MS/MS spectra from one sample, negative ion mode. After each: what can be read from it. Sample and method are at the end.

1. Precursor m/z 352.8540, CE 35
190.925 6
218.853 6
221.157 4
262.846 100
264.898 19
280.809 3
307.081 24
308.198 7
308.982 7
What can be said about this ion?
Reads as inorganic or metal-containing ion. This scan alone may not settle the call. (p = 0.78). tR 6.8 min.

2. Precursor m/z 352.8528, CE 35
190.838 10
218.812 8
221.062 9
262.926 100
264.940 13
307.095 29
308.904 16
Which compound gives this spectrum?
Reads as inorganic or metal-containing ion. (p = 0.65). tR 6.9 min.

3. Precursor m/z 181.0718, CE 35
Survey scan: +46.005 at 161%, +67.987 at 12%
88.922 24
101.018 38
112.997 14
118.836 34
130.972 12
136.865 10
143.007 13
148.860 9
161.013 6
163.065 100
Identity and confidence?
Ion formula probably C6H13O6-. Much of the strong signal is not assigned to this ion. tR 6.9 min.

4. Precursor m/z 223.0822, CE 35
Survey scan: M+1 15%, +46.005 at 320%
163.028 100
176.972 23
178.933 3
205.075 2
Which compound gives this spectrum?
Ion formula probably C8H15O7-. This scan alone may not settle the call. Much of the strong signal is not assigned to this ion. tR 6.9 min.

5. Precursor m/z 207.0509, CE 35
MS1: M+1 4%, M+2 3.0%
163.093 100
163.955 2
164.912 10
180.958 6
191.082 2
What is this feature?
Ion formula probably C7H11O7-. This scan alone may not settle the call. Much of the strong signal is not assigned to this ion. tR 7.0 min.

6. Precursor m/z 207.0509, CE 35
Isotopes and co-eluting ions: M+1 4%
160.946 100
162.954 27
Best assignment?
Ion formula probably C7H11O7-. This scan alone may not settle the call. Much of the strong signal is not assigned to this ion. tR 7.0 min.

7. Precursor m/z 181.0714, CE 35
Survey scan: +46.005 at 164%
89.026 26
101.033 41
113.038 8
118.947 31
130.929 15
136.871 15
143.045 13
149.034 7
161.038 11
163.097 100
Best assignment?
Ion formula probably C6H13O6-. This scan alone may not settle the call. Much of the strong signal is not assigned to this ion. tR 7.0 min.

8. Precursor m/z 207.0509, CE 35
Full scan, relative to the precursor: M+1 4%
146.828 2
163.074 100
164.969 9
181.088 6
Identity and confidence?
Ion formula probably C7H11O7-. Much of the strong signal is not assigned to this ion. tR 7.0 min.

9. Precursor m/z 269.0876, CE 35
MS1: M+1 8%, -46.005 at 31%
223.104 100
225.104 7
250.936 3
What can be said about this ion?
Ion formula probably C9H17O9-. This ion alone may not settle the call. Much of the strong signal is not assigned to this ion. tR 7.1 min.

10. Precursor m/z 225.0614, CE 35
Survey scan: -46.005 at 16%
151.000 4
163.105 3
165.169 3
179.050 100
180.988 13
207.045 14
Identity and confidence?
Ion formula probably C7H13O8-. Much of the strong signal is not assigned to this ion. tR 7.1 min.

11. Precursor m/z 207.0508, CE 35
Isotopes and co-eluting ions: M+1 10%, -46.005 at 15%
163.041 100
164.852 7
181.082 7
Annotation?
Ion formula probably C7H11O7-. This scan alone may not settle the call. Much of the strong signal is not assigned to this ion. tR 7.1 min.

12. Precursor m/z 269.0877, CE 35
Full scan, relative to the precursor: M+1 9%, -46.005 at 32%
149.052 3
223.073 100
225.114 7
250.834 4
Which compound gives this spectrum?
Ion formula probably C9H17O9-. This ion alone may not settle the call. Much of the strong signal is not assigned to this ion. tR 7.2 min.

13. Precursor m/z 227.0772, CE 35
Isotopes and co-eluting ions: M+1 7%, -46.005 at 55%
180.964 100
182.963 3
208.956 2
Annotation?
Ion formula probably C7H15O8-. Much of the strong signal is not assigned to this ion. tR 7.2 min.

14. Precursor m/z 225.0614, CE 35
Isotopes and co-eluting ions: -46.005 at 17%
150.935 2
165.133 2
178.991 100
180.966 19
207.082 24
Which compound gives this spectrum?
Ion formula probably C7H13O8-. This scan alone may not settle the call. Much of the strong signal is not assigned to this ion. tR 7.3 min.

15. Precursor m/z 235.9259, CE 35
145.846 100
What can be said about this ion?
Reads as inorganic or metal-containing ion. (p = 0.65). tR 7.3 min.

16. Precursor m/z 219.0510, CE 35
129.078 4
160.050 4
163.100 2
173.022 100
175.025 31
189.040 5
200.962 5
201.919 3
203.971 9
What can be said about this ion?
Ion formula probably C8H11O7-. Much of the strong signal is not assigned to this ion. tR 7.3 min.

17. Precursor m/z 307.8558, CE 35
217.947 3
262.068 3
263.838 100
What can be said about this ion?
Reads as inorganic or metal-containing ion. (p = 0.65). tR 7.4 min.

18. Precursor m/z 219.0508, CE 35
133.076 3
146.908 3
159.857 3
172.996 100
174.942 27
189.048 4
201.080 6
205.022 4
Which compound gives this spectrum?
Ion formula probably C8H11O7-. This scan alone may not settle the call. Much of the strong signal is not assigned to this ion. tR 7.4 min.

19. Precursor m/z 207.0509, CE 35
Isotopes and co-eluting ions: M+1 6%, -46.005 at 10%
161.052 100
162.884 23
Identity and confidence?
Ion formula C7H11O7-; adduct and structure open. This scan alone may not settle the call. Much of the strong signal is not assigned to this ion. tR 7.4 min.

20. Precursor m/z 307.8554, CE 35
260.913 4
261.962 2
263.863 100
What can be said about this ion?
Reads as inorganic or metal-containing ion. (p = 0.65). tR 7.4 min.

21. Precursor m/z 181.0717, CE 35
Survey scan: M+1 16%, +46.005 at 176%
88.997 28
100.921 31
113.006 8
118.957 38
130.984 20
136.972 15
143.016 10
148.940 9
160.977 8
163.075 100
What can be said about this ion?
Ion formula probably C6H13O6-. Much of the strong signal is not assigned to this ion. tR 7.5 min.

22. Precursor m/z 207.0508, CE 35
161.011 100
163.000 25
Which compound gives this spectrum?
Ion formula probably C7H11O7-. This scan alone may not settle the call. Much of the strong signal is not assigned to this ion. tR 7.6 min.

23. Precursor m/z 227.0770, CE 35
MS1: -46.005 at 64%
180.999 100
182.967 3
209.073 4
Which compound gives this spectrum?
Ion formula probably C7H15O8-. This scan alone may not settle the call. Much of the strong signal is not assigned to this ion. tR 7.6 min.

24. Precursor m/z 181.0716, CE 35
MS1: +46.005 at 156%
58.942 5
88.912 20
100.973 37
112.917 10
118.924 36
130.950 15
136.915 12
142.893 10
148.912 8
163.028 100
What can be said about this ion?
Ion formula probably C6H13O6-. Much of the strong signal is not assigned to this ion. tR 7.6 min.

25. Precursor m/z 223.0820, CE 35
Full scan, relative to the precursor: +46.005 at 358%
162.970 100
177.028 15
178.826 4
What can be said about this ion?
Ion formula C8H15O7-; adduct and structure open. This scan alone may not settle the call. Much of the strong signal is not assigned to this ion. tR 7.6 min.

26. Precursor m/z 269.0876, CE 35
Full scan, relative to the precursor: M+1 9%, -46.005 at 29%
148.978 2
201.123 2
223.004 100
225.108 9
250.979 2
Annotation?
Ion formula C9H17O9-; adduct and structure open. This ion alone may not settle the call. Much of the strong signal is not assigned to this ion. tR 7.7 min.

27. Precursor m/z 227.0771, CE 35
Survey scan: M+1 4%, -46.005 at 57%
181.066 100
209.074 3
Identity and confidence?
Ion formula probably C7H15O8-. Much of the strong signal is not assigned to this ion. tR 7.7 min.

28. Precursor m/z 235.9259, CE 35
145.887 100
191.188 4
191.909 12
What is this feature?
Reads as inorganic or metal-containing ion. (p = 0.65). tR 7.7 min.

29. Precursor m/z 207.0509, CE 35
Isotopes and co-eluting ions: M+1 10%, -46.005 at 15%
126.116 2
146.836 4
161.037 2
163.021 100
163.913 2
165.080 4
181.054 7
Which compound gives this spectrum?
Ion formula probably C7H11O7-. This scan alone may not settle the call. Much of the strong signal is not assigned to this ion. tR 7.7 min.

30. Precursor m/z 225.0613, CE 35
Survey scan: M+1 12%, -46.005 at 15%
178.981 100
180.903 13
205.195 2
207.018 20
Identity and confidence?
Ion formula probably C7H13O8-. This scan alone may not settle the call. Much of the strong signal is not assigned to this ion. tR 7.8 min.

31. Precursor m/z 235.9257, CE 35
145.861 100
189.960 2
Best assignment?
Reads as inorganic or metal-containing ion. (p = 0.65). tR 7.8 min.

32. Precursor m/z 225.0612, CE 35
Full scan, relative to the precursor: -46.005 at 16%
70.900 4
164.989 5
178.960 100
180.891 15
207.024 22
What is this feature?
Ion formula probably C7H13O8-. This scan alone may not settle the call. Much of the strong signal is not assigned to this ion. tR 7.8 min.

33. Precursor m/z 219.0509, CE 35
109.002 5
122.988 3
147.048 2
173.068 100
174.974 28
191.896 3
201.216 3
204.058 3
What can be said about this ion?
Ion formula probably C8H11O7-. This scan alone may not settle the call. Much of the strong signal is not assigned to this ion. tR 7.8 min.

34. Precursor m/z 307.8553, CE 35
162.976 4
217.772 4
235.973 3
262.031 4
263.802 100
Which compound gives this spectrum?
Reads as inorganic or metal-containing ion. (p = 0.65). tR 7.8 min.

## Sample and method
Listed for the study as a whole: Petroselinum crispum, blank sample
Mass spectrometer: LTQ-FT (Thermo Fisher Scientific)
Sample metadata: organism: Petroselinum crispum; treatment: cultivation shelf grown; tissue: shoot; cultivar: Paramount
Title: LC-MS analysis of parsley
